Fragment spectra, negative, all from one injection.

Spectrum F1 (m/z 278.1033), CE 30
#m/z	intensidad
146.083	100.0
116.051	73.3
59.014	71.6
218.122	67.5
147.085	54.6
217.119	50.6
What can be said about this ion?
Best ion formula, uncertain: C14H16NO5-. A better scan would help confirm this. Confidence 0.89. The spectrum may be mixed. Retention 0.8 min.
Annotated peaks: 59.014: C2H3O2-; 116.051: C8H6N- (C6H10O5 lost); 146.083: C6H12NO3- (C8H4O2 lost)

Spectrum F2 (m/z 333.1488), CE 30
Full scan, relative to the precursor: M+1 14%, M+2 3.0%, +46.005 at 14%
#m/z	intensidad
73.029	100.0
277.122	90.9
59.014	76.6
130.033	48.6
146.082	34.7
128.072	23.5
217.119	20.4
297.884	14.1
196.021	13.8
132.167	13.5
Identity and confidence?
[M-H]- of C14H26N2O5S; a weak lead is CCC(=O)OCC(C)(C)C(O)C(=O)NCCC(=O)NCCS or something close to it. Confidence 0.50. Retention 0.8 min.
Annotated peaks: 59.014: C2H3O2-; 73.029: C3H5O2-; 128.072: C6H10NO2-; 130.033: C5H8NOS-; 146.082: C6H12NO3- (C8H13NO2S lost); 217.119: C9H17N2O4- (C5H8OS lost); 277.122: C11H21N2O4S- (C3H4O lost)
Possible structures for C14H26N2O5S [M-H]- (probability): CCC(=O)OCC(C)(C)C(O)C(=O)NCCC(=O)NCCS, p=0.39; something else, p=0.61

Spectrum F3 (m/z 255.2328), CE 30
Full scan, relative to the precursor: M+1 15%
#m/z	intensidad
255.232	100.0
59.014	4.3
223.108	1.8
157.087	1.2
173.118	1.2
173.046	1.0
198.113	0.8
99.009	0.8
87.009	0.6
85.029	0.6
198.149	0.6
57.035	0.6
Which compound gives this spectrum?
Likely formula C16H32O2 ([M-H]-, ion C16H31O2-). Retention 0.8 min.

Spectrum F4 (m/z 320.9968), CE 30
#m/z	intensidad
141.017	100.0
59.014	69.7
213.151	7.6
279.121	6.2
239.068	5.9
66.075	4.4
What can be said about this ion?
Reads as salt cluster ion (C6H12O10PNa2-). Confidence 0.96. The spectrum may be mixed. Retention 0.8 min.

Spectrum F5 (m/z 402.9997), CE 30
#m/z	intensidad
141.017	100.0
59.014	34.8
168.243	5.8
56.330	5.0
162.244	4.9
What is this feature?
Reads as salt cluster ion (C8H15O12PNa3-). Confidence 0.97. The spectrum may be mixed. Retention 0.8 min.

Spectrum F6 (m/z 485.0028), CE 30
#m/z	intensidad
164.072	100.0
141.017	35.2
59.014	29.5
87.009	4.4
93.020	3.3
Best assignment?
Reads as salt cluster ion (C10H18O14PNa4-). Confidence 0.53. The spectrum may be mixed. Retention 0.8 min.

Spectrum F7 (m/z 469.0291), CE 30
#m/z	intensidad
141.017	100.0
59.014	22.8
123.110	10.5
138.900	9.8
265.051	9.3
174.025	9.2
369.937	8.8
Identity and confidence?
Reads as salt cluster ion (C12H18O12Na5-). A better scan would help confirm this. Confidence 0.90. Retention 0.8 min.

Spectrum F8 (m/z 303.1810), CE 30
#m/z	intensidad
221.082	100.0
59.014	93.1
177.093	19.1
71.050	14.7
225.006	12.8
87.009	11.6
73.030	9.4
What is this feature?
Ion formula C15H27O6-; adduct and structure open. A better scan would help confirm this. Some main peaks are unassigned, so the spectrum may be mixed. The spectrum may be mixed. Retention 0.8 min.

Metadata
Organism or sample type: Caenorhabditis elegans
MS platform: Thermo Orbitrap ID-X Tribrid
Preparation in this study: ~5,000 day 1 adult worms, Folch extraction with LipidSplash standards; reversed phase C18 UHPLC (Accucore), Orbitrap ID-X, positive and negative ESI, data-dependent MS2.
Method: negative mode lipidomics, C18
Medium: NGM plates with OP50, 51 mM NaCl
Genotype: wild type
Material: whole worms (day 1 adults)
Time: day 1 adult
Data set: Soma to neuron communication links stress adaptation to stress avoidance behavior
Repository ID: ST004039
